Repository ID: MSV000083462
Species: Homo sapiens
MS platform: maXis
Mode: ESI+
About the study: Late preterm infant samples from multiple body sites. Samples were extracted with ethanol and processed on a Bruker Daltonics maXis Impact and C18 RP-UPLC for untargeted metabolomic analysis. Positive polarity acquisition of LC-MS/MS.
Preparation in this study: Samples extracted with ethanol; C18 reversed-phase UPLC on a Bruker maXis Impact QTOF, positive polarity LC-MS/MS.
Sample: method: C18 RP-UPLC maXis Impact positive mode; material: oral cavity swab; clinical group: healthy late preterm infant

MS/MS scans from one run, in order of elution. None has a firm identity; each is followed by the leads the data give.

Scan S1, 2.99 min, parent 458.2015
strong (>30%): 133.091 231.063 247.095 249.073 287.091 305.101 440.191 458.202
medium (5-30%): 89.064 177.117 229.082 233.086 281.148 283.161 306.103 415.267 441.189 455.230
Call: Neutral losses: H2O to 440.191. Tentative formulas, best first: C20H32N3O7S+ (88% of fragment height).

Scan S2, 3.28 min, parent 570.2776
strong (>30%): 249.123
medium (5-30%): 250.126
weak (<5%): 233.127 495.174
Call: Best ion formula, uncertain: C31H40NO9+. Another ion of the same compound would help confirm this. Confidence 0.64.

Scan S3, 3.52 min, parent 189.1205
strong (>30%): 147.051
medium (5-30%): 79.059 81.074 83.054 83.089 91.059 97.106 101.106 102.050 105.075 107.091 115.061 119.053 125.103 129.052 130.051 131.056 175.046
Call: Neutral losses: CH2O2 + H2O to 125.103. Small ions: 101.106 C5H13N2+.
